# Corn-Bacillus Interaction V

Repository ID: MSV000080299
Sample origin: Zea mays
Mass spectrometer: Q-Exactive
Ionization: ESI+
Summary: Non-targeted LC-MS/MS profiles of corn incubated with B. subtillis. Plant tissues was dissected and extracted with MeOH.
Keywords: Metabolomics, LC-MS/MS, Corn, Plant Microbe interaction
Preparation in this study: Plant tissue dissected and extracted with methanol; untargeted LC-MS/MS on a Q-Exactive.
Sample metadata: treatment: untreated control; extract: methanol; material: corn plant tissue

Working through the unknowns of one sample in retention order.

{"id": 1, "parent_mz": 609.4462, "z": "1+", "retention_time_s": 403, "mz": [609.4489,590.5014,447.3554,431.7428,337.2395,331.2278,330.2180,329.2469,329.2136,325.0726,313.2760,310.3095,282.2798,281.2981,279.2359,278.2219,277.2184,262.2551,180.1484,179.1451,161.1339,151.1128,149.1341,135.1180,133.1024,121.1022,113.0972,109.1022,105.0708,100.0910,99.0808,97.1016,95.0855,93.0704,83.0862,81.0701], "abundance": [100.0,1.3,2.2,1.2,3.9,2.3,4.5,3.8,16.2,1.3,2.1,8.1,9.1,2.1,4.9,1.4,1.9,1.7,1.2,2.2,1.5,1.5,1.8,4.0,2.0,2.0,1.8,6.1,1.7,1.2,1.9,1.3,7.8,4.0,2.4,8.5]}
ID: Small ions: 151.1128 C10H15O+, 121.1022 C9H13+, 113.0972 C7H13O+, 109.1022 C8H13+, 105.0708 C8H9+, 99.0808 C6H11O+, 97.1016 C7H13+, 95.0855 C7H11+, 93.0704 C7H9+, 83.0862 C6H11+, 81.0701 C6H9+. No confident formula. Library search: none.

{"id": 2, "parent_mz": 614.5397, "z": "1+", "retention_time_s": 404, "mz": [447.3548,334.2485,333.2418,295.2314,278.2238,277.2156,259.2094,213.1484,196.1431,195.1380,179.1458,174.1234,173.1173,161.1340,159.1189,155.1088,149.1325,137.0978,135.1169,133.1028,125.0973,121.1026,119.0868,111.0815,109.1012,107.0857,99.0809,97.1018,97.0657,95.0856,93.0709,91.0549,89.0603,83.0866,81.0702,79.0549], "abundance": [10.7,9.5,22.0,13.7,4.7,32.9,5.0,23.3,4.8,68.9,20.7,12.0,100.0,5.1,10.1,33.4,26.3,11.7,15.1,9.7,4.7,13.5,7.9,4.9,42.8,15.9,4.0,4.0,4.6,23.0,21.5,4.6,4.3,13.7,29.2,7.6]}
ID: Small ions: 149.1325 C11H17+, 135.1169 C10H15+, 109.1012 C8H13+, 107.0857 C8H11+, 95.0856 C7H11+, 93.0709 C7H9+, 83.0866 C6H11+, 81.0702 C6H9+, 79.0549 C6H7+. No confident formula. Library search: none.

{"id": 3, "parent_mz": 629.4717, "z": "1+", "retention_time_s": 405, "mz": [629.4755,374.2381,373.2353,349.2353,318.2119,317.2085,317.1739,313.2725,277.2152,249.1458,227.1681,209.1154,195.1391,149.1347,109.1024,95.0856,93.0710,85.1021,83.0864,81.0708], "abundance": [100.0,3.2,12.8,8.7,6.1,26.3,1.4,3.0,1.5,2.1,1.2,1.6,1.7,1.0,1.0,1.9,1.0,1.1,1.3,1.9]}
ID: Tentative composition C37H66NaO6+.
Annotated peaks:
- m/z 81.0708 C6H9+
- m/z 83.0864 C6H11+
- m/z 85.1021 C6H13+
- m/z 95.0856 C7H11+
- m/z 195.1391 C12H19O2+
- m/z 209.1154 C10H18NaO3+
- m/z 249.1458 C13H22NaO3+
- m/z 313.2725 C19H37O3+
- m/z 317.2085 C18H30NaO3+
- m/z 373.2353 C21H34NaO4+
- m/z 629.4755 precursor

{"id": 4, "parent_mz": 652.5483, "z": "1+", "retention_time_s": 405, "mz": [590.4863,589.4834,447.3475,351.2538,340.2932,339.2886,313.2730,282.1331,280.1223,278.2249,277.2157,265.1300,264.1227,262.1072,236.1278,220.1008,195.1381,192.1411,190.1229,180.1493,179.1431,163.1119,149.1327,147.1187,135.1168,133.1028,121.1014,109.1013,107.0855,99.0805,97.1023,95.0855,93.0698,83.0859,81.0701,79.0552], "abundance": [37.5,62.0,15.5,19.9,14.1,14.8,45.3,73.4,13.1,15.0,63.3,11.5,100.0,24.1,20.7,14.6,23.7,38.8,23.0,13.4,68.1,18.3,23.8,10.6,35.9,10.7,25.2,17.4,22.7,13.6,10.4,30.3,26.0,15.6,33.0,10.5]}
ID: Tentative composition C39H74NO6+. This scan alone may not settle the call.
Annotated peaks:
- m/z 79.0552 C6H7+
- m/z 81.0701 C6H9+
- m/z 83.0859 C6H11+
- m/z 93.0698 C7H9+
- m/z 95.0855 C7H11+
- m/z 97.1023 C7H13+
- m/z 99.0805 C6H11O+
- m/z 107.0855 C8H11+
- m/z 109.1013 C8H13+
- m/z 121.1014 C9H13+
- m/z 135.1168 C10H15+
- m/z 149.1327 C11H17+
- m/z 163.1119 C11H15O+
- m/z 179.1431 C12H19O+
- m/z 190.1229 C12H16NO+
- m/z 195.1381 C12H19O2+
- m/z 236.1278 C13H18NO3+
- m/z 264.1227 C14H18NO4+
- m/z 265.1300 C14H19NO4+•
- m/z 277.2157 C18H29O2+
- m/z 278.2249 C18H30O2+•
- m/z 282.1331 C14H20NO5+
- m/z 313.2730 C19H37O3+
- m/z 339.2886 C21H39O3+
- m/z 351.2538 C21H35O4+
- m/z 589.4834 C37H65O5+

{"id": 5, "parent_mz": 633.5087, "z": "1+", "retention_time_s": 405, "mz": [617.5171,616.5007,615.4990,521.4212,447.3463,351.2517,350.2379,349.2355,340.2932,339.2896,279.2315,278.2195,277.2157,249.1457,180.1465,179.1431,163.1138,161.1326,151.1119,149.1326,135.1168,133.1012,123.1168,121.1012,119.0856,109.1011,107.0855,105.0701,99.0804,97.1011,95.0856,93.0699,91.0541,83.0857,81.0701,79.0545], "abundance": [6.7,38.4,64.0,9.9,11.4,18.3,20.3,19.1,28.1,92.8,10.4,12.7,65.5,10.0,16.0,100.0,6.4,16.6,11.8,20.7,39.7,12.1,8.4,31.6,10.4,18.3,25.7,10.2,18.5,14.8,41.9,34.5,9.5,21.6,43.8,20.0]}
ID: Tentative composition C39H69O6+.
Annotated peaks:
- m/z 79.0545 C6H7+
- m/z 81.0701 C6H9+
- m/z 83.0857 C6H11+
- m/z 91.0541 C7H7+
- m/z 93.0699 C7H9+
- m/z 95.0856 C7H11+
- m/z 97.1011 C7H13+
- m/z 99.0804 C6H11O+
- m/z 105.0701 C8H9+
- m/z 107.0855 C8H11+
- m/z 109.1011 C8H13+
- m/z 119.0856 C9H11+
- m/z 121.1012 C9H13+
- m/z 123.1168 C9H15+
- m/z 133.1012 C10H13+
- m/z 135.1168 C10H15+
- m/z 149.1326 C11H17+
- m/z 151.1119 C10H15O+
- m/z 161.1326 C12H17+
- m/z 179.1431 C12H19O+
- m/z 277.2157 C18H29O2+
- m/z 279.2315 C18H31O2+
- m/z 339.2896 C21H39O3+
- m/z 349.2355 C21H33O4+
- m/z 351.2517 C21H35O4+
- m/z 447.3463 C28H47O4+
- m/z 521.4212 C32H57O5+
- m/z 615.4990 C39H67O5+

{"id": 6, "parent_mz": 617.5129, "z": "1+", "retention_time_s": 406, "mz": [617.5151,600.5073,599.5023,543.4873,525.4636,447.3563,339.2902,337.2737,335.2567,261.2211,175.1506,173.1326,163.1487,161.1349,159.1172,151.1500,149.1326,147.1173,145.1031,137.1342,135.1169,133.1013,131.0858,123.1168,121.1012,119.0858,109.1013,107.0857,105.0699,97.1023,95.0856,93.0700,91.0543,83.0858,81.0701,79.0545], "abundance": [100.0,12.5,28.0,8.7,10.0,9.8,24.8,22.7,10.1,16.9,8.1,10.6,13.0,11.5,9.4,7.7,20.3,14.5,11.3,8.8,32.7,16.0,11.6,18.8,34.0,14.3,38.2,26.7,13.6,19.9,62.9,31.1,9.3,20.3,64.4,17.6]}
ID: Tentative composition C39H69O5+.
Annotated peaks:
- m/z 79.0545 C6H7+
- m/z 81.0701 C6H9+
- m/z 83.0858 C6H11+
- m/z 91.0543 C7H7+
- m/z 93.0700 C7H9+
- m/z 95.0856 C7H11+
- m/z 97.1023 C7H13+
- m/z 105.0699 C8H9+
- m/z 107.0857 C8H11+
- m/z 109.1013 C8H13+
- m/z 119.0858 C9H11+
- m/z 121.1012 C9H13+
- m/z 123.1168 C9H15+
- m/z 131.0858 C10H11+
- m/z 133.1013 C10H13+
- m/z 135.1169 C10H15+
- m/z 147.1173 C11H15+
- m/z 149.1326 C11H17+
- m/z 159.1172 C12H15+
- m/z 163.1487 C12H19+
- m/z 173.1326 C13H17+
- m/z 261.2211 C18H29O+
- m/z 335.2567 C21H35O3+
- m/z 337.2737 C21H37O3+
- m/z 339.2902 C21H39O3+
- m/z 525.4636 C36H61O2+
- m/z 599.5023 C39H67O4+
- m/z 617.5151 precursor

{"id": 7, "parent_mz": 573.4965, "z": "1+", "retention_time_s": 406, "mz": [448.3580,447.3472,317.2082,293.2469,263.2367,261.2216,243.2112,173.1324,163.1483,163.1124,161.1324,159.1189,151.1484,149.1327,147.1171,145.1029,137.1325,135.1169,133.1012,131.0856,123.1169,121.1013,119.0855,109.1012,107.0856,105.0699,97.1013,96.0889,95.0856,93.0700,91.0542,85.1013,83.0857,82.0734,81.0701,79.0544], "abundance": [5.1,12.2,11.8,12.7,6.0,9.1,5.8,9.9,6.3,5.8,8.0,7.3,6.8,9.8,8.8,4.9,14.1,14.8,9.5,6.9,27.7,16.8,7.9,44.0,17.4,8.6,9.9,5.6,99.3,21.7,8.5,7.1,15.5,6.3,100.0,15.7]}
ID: Small ions: 173.1324 C13H17+, 163.1483 C12H19+, 163.1124 C11H15O+, 161.1324 C12H17+, 151.1484 C11H19+, 149.1327 C11H17+, 147.1171 C11H15+, 137.1325 C10H17+, 135.1169 C10H15+, 133.1012 C10H13+, 131.0856 C10H11+, 123.1169 C9H15+, 121.1013 C9H13+, 119.0855 C9H11+, 109.1012 C8H13+, 107.0856 C8H11+, 105.0699 C8H9+, 97.1013 C7H13+, 95.0856 C7H11+, 93.0700 C7H9+, 91.0542 C7H7+, 85.1013 C6H13+, 83.0857 C6H11+, 81.0701 C6H9+, 79.0544 C6H7+. No confident formula. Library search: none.

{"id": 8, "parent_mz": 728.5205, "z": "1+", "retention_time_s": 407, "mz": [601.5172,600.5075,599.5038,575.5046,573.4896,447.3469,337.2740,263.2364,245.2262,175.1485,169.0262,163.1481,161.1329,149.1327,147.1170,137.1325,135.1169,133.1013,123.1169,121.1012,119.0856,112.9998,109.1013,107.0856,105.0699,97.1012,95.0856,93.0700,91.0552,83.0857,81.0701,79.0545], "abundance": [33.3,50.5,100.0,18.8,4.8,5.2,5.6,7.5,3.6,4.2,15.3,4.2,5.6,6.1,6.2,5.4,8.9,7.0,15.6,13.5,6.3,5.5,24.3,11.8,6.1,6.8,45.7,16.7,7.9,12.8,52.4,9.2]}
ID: [M+NH4]+ of C40H71O8P; probably CCCCCC=CCC=CCCCCCCCC(=O)OCC(COP(=O)(O)OC)OC(=O)CCCCCCCC=CCC=CCCCCC or a near isomer.
Candidates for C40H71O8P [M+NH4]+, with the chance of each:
- CCCCCC=CCC=CCCCCCCCC(=O)OCC(COP(=O)(O)OC)OC(=O)CCCCCCCC=CCC=CCCCCC 72%
- CCC=CCC=CCC=CCCCCCCCCCC(=O)OC(COC(=O)CCCCCCCC=CCCCCCC)COP(=O)(O)OC 3%
- none of these 25%
Annotated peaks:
- m/z 79.0545 C6H7+
- m/z 81.0701 C6H9+
- m/z 83.0857 C6H11+
- m/z 91.0552 C7H7+
- m/z 93.0700 C7H9+
- m/z 95.0856 C7H11+
- m/z 97.1012 C7H13+
- m/z 105.0699 C8H9+
- m/z 107.0856 C8H11+
- m/z 109.1013 C8H13+
- m/z 112.9998 CH6O4P+
- m/z 119.0856 C9H11+
- m/z 121.1012 C9H13+
- m/z 123.1169 C9H15+
- m/z 133.1013 C10H13+
- m/z 135.1169 C10H15+
- m/z 137.1325 C10H17+
- m/z 147.1170 C11H15+
- m/z 149.1327 C11H17+
- m/z 161.1329 C12H17+
- m/z 163.1481 C12H19+
- m/z 169.0262 C4H10O5P+
- m/z 175.1485 C13H19+
- m/z 263.2364 C18H31O+
- m/z 337.2740 C21H37O3+
- m/z 447.3469 C28H47O4+
- m/z 573.4896 C37H65O4+
- m/z 575.5046 C37H67O4+
- m/z 599.5038 C39H67O4+
- m/z 600.5075 C39H68O4+•
- m/z 601.5172 C39H69O4+

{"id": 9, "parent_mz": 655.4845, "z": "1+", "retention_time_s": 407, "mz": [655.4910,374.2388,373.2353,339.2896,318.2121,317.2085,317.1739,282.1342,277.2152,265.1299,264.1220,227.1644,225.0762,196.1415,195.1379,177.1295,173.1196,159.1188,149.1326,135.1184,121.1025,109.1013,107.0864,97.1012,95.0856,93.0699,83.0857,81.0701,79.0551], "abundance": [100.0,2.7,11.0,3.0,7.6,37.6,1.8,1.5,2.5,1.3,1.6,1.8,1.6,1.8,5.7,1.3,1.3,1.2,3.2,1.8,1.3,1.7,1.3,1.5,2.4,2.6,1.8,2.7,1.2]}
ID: Small ions: 149.1326 C11H17+, 95.0856 C7H11+, 93.0699 C7H9+, 81.0701 C6H9+. No confident formula. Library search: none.

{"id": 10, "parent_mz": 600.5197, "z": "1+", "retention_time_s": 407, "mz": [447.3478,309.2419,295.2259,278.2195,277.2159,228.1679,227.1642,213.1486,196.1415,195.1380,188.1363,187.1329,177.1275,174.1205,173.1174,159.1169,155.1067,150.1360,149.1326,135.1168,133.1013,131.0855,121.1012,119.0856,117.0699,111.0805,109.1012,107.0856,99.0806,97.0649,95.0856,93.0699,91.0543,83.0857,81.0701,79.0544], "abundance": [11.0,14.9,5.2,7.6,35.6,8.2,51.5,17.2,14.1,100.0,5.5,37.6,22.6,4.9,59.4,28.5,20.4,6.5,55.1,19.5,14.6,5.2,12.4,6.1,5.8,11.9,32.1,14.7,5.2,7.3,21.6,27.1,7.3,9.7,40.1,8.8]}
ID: Tentative composition C35H70NO6+.
Annotated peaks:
- m/z 79.0544 C6H7+
- m/z 81.0701 C6H9+
- m/z 83.0857 C6H11+
- m/z 91.0543 C7H7+
- m/z 93.0699 C7H9+
- m/z 95.0856 C7H11+
- m/z 97.0649 C6H9O+
- m/z 99.0806 C6H11O+
- m/z 107.0856 C8H11+
- m/z 109.1012 C8H13+
- m/z 111.0805 C7H11O+
- m/z 117.0699 C9H9+
- m/z 119.0856 C9H11+
- m/z 121.1012 C9H13+
- m/z 131.0855 C10H11+
- m/z 133.1013 C10H13+
- m/z 135.1168 C10H15+
- m/z 149.1326 C11H17+
- m/z 155.1067 C9H15O2+
- m/z 159.1169 C12H15+
- m/z 173.1174 C9H17O3+
- m/z 177.1275 C12H17O+
- m/z 187.1329 C10H19O3+
- m/z 195.1380 C12H19O2+
- m/z 213.1486 C12H21O3+
- m/z 227.1642 C13H23O3+
- m/z 277.2159 C18H29O2+
- m/z 295.2259 C18H31O3+
- m/z 309.2419 C19H33O3+

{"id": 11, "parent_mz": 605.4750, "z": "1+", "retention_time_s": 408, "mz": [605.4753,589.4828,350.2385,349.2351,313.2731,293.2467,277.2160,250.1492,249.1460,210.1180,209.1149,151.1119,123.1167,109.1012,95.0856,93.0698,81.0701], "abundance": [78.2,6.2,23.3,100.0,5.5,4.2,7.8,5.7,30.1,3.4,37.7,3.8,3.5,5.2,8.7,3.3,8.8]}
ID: Tentative composition C35H66NaO6+.
Annotated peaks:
- m/z 81.0701 C6H9+
- m/z 95.0856 C7H11+
- m/z 109.1012 C8H13+
- m/z 209.1149 C10H18NaO3+
- m/z 249.1460 C13H22NaO3+
- m/z 277.2160 C18H29O2+
- m/z 313.2731 C19H37O3+
- m/z 349.2351 C19H34NaO4+
- m/z 605.4753 precursor

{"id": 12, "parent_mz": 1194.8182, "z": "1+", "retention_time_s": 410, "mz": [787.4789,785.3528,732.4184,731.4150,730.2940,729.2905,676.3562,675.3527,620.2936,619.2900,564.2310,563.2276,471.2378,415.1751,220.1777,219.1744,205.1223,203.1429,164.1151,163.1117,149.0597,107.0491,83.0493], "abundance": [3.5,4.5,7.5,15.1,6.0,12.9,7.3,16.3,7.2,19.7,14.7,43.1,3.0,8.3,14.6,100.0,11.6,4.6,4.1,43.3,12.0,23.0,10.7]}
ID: [M+NH4]+ of C73H108O12, probably Antioxidant 1010, CC(C)(C)c1cc(CCC(=O)OCC(COC(=O)CCc2cc(C(C)(C)C)c(O)c(C(C)(C)C)c2)(COC(=O)CCc2cc(C(C)(C)C)c(O)c(C(C)(C)C)c2)COC(=O)CCc2cc(C(C)(C)C)c(O)c(C(C)(C)C)c2)cc(C(C)(C)C)c1O.
Candidates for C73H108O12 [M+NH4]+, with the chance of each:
- Antioxidant 1010, CC(C)(C)c1cc(CCC(=O)OCC(COC(=O)CCc2cc(C(C)(C)C)c(O)c(C(C)(C)C)c2)(COC(=O)CCc2cc(C(C)(C)C)c(O)c(C(C)(C)C)c2)COC(=O)CCc2cc(C(C)(C)C)c(O)c(C(C)(C)C)c2)cc(C(C)(C)C)c1O 84%
- none of these 16%
Annotated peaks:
- m/z 83.0493 C5H7O+
- m/z 107.0491 C7H7O+ hydroxybenzyl
- m/z 149.0597 C9H9O2+
- m/z 163.1117 C11H15O+
- m/z 203.1429 C14H19O+
- m/z 205.1223 C13H17O2+
- m/z 219.1744 C15H23O+ (*Cc1cc(C(C)(C)C)c(O)c(C(C)(C)C)c1)
- m/z 415.1751 C23H27O7+
- m/z 675.3527 C40H51O9+
- m/z 729.2905 C41H45O12+
- m/z 731.4150 C44H59O9+
- m/z 785.3528 C45H53O12+

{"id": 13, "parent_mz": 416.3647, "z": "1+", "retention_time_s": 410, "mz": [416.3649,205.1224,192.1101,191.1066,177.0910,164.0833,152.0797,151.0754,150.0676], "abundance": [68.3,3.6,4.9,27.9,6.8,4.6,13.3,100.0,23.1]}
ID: Candidate ion formulas, none certain: C24H51NO2P+ 0.09. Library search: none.

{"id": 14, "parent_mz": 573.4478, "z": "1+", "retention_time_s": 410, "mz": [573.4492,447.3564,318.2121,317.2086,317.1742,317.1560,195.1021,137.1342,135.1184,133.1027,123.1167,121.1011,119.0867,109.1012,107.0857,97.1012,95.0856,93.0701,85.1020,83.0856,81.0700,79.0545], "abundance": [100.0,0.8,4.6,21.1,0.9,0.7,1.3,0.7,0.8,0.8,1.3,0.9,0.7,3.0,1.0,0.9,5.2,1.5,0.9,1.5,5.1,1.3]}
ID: Tentative composition C34H62NaO5+.
Annotated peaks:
- m/z 79.0545 C6H7+
- m/z 81.0700 C6H9+
- m/z 83.0856 C6H11+
- m/z 85.1020 C6H13+
- m/z 93.0701 C7H9+
- m/z 95.0856 C7H11+
- m/z 97.1012 C7H13+
- m/z 107.0857 C8H11+
- m/z 109.1012 C8H13+
- m/z 121.1011 C9H13+
- m/z 123.1167 C9H15+
- m/z 195.1021 C11H15O3+
- m/z 317.1742 C17H26NaO4+
- m/z 317.2086 C18H30NaO3+
- m/z 573.4492 precursor

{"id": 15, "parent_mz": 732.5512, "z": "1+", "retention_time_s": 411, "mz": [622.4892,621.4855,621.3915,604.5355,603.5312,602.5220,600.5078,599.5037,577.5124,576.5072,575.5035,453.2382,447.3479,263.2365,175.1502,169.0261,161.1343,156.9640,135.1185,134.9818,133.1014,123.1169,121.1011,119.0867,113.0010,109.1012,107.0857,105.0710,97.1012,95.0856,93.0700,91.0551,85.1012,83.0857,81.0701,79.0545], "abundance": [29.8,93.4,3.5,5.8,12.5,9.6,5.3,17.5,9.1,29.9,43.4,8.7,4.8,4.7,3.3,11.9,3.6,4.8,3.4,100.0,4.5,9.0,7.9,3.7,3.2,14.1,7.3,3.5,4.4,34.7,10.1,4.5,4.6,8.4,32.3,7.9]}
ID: Tentative composition C40H79NO8P+.
Annotated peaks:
- m/z 79.0545 C6H7+
- m/z 81.0701 C6H9+
- m/z 83.0857 C6H11+
- m/z 85.1012 C6H13+
- m/z 91.0551 C7H7+
- m/z 93.0700 C7H9+
- m/z 95.0856 C7H11+
- m/z 97.1012 C7H13+
- m/z 107.0857 C8H11+
- m/z 109.1012 C8H13+
- m/z 121.1011 C9H13+
- m/z 123.1169 C9H15+
- m/z 133.1014 C10H13+
- m/z 169.0261 C4H10O5P+
- m/z 263.2365 C18H31O+
- m/z 575.5035 C37H67O4+
- m/z 599.5037 C39H67O4+
- m/z 603.5312 C39H71O4+
- m/z 621.4855 C34H70O7P+

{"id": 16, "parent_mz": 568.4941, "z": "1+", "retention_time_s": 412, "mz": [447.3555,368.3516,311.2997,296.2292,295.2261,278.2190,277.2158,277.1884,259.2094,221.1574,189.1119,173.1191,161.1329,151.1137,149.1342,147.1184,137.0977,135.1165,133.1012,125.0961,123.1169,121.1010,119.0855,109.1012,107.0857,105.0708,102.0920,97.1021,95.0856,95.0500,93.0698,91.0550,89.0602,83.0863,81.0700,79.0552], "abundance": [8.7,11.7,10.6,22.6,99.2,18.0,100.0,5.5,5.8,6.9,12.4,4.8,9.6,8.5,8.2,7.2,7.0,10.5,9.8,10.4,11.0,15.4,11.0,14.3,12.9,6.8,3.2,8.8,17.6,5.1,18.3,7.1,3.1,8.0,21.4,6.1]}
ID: C34H66NO5+; most likely C34H62O5 as [M+NH4]+. No structure assigned.
Annotated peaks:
- m/z 79.0552 C6H7+
- m/z 81.0700 C6H9+
- m/z 83.0863 C6H11+
- m/z 91.0550 C7H7+
- m/z 93.0698 C7H9+
- m/z 95.0500 C6H7O+
- m/z 95.0856 C7H11+
- m/z 97.1021 C7H13+
- m/z 105.0708 C8H9+
- m/z 107.0857 C8H11+
- m/z 109.1012 C8H13+
- m/z 119.0855 C9H11+
- m/z 121.1010 C9H13+
- m/z 123.1169 C9H15+
- m/z 125.0961 C8H13O+
- m/z 133.1012 C10H13+
- m/z 135.1165 C10H15+
- m/z 161.1329 C12H17+
- m/z 189.1119 C9H17O4+
- m/z 277.2158 C18H29O2+
- m/z 295.2261 C18H31O3+
- m/z 368.3516 C23H46NO2+
